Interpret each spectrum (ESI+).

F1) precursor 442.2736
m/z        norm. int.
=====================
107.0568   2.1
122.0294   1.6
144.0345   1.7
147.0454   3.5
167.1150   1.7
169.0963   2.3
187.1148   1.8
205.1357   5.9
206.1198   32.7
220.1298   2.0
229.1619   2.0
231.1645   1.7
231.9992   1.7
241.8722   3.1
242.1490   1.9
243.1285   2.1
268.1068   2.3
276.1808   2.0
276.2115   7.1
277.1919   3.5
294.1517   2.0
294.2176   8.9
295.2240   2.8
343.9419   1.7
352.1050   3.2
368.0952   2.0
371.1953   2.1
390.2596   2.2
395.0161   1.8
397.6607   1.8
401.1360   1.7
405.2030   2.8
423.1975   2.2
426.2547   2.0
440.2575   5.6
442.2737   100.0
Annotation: Formula candidates: C22H40N3O4S+ 0.35. Elutes at 2.6 min.

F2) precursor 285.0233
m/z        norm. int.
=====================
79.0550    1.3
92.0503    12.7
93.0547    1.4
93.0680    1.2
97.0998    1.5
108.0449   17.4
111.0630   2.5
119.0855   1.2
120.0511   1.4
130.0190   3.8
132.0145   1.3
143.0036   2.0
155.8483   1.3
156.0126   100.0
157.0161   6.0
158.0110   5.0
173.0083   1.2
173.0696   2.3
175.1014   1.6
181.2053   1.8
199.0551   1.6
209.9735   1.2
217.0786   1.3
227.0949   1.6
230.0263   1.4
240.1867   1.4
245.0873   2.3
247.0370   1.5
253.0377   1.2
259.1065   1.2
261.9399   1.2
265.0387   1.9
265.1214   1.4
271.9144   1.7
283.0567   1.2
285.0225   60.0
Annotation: Likely Sulfachloropyridazine, Nc1ccc(S(=O)(=O)Nc2ccc(Cl)nn2)cc1 (C10H9ClN4O2S, [M+H]+). Elutes at 2.5 min.

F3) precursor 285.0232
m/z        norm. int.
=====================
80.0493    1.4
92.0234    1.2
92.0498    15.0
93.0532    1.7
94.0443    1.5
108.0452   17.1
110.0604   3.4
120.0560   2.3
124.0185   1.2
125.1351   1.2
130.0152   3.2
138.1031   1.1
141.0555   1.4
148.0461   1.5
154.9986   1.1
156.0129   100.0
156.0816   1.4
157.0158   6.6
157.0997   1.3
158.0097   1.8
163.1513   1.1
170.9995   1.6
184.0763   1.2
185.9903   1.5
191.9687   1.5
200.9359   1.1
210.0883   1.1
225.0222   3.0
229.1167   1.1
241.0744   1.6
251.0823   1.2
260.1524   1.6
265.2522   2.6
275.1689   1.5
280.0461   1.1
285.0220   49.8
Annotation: Likely Sulfachloropyridazine, Nc1ccc(S(=O)(=O)Nc2ccc(Cl)nn2)cc1 (C10H9ClN4O2S, [M+H]+). Elutes at 2.5 min.

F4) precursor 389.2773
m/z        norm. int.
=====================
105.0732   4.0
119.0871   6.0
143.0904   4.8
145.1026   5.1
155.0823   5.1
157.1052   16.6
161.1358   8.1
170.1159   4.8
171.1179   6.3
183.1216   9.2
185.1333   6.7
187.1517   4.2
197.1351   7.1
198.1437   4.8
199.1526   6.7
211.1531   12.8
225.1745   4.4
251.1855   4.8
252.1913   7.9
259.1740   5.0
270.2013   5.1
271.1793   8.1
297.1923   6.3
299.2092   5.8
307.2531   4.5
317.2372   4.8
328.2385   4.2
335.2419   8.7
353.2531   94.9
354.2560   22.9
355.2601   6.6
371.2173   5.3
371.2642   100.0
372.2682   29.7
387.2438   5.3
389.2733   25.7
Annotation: Losses from the precursor: H2O to 371.2642, 2 H2O to 353.2531. Elutes at 3.6 min.

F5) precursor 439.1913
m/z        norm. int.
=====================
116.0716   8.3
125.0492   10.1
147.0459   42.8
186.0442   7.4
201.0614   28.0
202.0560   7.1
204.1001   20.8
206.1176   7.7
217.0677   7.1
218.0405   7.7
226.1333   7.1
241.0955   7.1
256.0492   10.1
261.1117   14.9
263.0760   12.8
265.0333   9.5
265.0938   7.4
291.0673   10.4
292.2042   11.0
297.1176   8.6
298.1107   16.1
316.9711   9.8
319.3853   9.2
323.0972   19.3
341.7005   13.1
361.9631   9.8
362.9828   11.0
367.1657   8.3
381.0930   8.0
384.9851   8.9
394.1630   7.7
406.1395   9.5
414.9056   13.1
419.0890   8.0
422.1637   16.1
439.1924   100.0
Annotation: Losses from the precursor: NH3 to 422.1637. Small ions: 116.0716 C5H10NO2+. Elutes at 2.7 min.

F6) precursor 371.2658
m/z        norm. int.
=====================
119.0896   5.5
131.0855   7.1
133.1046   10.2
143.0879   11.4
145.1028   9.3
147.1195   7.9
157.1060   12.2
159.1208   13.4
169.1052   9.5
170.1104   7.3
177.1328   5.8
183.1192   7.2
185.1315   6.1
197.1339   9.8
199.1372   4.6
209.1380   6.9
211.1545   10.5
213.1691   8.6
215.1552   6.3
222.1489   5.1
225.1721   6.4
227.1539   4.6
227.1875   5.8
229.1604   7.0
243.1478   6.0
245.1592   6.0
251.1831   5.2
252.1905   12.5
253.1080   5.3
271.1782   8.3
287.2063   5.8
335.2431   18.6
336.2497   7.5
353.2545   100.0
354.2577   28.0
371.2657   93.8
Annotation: Losses from the precursor: H2O to 353.2545, 2 H2O to 335.2431. Small ions: 131.0855 C10H11+. Formula candidates: C18H35N4O4+ 0.26. Elutes at 3.6 min.

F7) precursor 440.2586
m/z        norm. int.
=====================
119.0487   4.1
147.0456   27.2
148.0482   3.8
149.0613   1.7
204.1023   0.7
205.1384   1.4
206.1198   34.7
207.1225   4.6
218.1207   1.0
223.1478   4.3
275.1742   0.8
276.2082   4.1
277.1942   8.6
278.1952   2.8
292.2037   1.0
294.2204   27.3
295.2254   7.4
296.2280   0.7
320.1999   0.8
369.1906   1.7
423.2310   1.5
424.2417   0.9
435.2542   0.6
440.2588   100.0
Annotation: Formula candidates: C22H38N3O4S+ 0.56. Top candidate: [M+H]+ of C22H37N3O4S. Under C22H38N3O4S+: fragment formulas: 423.2310 C22H35N2O4S+, 206.1198 C9H20NO2S+, 119.0487 C8H7O+. Elutes at 2.7 min.

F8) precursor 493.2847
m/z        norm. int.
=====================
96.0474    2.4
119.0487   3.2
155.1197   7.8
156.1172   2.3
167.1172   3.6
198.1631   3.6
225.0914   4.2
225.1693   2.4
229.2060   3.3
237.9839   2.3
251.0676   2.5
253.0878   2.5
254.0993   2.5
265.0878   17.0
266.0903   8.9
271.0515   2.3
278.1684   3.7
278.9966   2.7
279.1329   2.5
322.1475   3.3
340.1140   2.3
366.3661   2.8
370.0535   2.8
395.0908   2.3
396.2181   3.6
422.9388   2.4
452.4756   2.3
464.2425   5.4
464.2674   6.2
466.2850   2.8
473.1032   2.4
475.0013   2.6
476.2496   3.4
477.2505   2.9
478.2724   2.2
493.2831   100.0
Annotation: C28H37N4O4+; most likely C28H36N4O4 as [M+H]+. No structure assigned. This scan alone may not settle the call. Confidence 0.78. Elutes at 2.4 min.
Peak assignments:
- 119.0487 C8H7O+
- 167.1172 C9H15N2O+
- 225.0914 C15H13O2+
- 225.1693 C11H21N4O+
- 266.0903 C15H12N3O2+
- 279.1329 C14H19N2O4+
- 396.2181 C24H30NO4+
- 476.2496 C28H34N3O4+
- 477.2505 C27H33N4O4+
- 493.2831 precursor
Possible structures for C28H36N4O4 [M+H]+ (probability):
- O=C1C2c3cc(ccc3OC2c2ccc(O)cc2)C2CC(O)=NCCCN1CCCCNCCCN2, p=0.30
- O=C1CC2NCCCNCCCCN(CCCN1)C(=O)C1c3c(cccc32)OC1c1ccc(O)cc1, p=0.09
- O=C1CC2NCCCNCCCCN(CCCN1)C(=O)C=Cc1ccc(O)c(c1)Oc1ccc2cc1, p=0.04
- something else, p=0.57

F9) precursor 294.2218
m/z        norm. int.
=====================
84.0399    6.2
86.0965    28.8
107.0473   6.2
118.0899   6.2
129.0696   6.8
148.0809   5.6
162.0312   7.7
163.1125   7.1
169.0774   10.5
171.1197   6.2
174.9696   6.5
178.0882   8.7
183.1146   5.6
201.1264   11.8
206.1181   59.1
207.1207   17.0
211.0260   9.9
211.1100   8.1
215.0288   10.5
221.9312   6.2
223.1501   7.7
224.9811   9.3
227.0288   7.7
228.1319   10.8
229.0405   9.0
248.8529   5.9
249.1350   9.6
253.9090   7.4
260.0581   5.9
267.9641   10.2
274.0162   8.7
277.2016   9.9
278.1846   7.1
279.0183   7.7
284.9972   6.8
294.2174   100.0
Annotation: Small ions: 129.0696 C10H9+, 86.0965 C5H12N+. Possible markers: 86.0965 (leucine or isoleucine immonium). Elutes at 2.7 min.

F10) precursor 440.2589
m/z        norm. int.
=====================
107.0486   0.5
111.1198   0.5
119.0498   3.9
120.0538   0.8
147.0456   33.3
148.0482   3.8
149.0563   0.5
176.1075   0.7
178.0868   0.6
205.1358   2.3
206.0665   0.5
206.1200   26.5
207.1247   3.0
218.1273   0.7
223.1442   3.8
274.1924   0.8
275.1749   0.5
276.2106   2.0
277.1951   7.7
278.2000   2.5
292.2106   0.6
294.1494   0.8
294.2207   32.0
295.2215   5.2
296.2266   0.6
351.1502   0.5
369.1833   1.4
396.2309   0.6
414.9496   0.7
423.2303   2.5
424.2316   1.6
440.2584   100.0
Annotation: Formula candidates: C22H38N3O4S+ 0.40. Elutes at 2.7 min.

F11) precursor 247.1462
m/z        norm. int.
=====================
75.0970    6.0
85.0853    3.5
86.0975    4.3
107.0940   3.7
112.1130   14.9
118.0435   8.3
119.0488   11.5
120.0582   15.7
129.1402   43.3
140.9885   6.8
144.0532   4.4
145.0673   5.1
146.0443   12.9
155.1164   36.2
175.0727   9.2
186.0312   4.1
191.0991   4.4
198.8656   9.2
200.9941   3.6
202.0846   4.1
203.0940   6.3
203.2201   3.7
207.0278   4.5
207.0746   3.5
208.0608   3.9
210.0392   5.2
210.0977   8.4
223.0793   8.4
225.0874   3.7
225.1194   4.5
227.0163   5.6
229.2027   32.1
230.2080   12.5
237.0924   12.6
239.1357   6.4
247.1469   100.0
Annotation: Small ions: 112.1130 C7H14N+, 86.0975 C5H12N+. Elutes at 2.5 min.

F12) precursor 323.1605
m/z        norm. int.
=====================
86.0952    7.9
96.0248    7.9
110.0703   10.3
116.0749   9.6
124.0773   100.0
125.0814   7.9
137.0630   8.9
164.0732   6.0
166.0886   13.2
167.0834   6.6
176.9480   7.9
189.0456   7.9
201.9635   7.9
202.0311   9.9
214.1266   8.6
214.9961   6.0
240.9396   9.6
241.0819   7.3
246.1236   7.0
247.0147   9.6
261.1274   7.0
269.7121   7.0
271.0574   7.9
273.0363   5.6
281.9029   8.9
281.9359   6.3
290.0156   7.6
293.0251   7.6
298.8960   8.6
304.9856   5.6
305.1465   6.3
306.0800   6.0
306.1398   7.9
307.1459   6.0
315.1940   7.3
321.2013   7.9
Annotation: Best ion formula, uncertain: C16H23N2O5+. This scan alone may not settle the call. Some main peaks are unassigned, so the spectrum may be mixed. Elutes at 2.4 min.

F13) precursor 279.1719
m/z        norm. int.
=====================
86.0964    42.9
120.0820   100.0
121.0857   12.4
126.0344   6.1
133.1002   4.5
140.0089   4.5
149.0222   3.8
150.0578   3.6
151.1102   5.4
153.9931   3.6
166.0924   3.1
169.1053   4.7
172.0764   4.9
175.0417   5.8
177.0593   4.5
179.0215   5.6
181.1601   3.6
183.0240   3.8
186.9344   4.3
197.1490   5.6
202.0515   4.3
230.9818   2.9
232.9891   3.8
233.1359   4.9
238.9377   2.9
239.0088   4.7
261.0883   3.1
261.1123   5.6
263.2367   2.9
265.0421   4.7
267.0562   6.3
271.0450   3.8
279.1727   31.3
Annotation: C15H23N2O3+; most likely C15H22N2O3 as [M+H]+. No structure assigned. Elutes at 2.5 min.

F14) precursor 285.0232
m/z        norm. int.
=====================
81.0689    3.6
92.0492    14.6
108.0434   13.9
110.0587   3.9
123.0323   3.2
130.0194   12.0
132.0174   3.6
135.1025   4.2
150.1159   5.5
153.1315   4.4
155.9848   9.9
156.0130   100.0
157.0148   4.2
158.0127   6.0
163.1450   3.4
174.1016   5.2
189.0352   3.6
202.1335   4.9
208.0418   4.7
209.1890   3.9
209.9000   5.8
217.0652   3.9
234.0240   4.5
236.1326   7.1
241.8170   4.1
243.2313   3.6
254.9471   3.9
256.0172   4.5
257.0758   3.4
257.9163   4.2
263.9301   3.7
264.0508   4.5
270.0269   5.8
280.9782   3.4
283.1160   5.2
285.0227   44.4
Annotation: Best ion formula, uncertain: C10H10ClN4O2S+. Elutes at 2.5 min.

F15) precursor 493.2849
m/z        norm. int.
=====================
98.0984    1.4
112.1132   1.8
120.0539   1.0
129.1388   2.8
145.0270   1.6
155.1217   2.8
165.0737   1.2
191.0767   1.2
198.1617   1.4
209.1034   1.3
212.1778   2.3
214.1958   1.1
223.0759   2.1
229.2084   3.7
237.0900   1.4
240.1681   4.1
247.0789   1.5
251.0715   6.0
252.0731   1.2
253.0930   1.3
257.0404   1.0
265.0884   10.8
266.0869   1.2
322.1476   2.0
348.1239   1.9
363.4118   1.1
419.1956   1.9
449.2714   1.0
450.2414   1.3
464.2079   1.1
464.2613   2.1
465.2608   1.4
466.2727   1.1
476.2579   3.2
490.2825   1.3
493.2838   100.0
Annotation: C28H37N4O4+; most likely C28H36N4O4 as [M+H]+. No structure assigned. This scan alone may not settle the call. Confidence 0.70. Elutes at 2.5 min.
Peak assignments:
- 129.1388 C7H17N2+
- 191.0767 C5H11N4O4+
- 209.1034 C9H13N4O2+
- 223.0759 C15H11O2+
- 237.0900 C16H13O2+
- 251.0715 C16H11O3+
- 253.0930 C10H13N4O4+
- 348.1239 C21H18NO4+
- 419.1956 C25H27N2O4+
- 466.2727 C27H36N3O4+
- 493.2838 precursor
Possible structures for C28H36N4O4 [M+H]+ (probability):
- O=C1C2c3cc(ccc3OC2c2ccc(O)cc2)C2CC(O)=NCCCN1CCCCNCCCN2, p=0.26
- O=C1CC2NCCCNCCCCN(CCCN1)C(=O)C1c3c(cccc32)OC1c1ccc(O)cc1, p=0.08
- O=C1CC2NCCCNCCCCN(CCCN1)C(=O)C=Cc1ccc(O)c(c1)Oc1ccc2cc1, p=0.04
- something else, p=0.62

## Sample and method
Species: Homo sapiens
Acquired on: impact
Study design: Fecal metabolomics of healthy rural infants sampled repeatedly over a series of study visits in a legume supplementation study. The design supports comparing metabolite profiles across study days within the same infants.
Clinical group: healthy
Material: feces
Extract: ethanol-water (9:1)
Time: day 6
Method: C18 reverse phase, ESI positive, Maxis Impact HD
Dataset: Malawi Legume Study
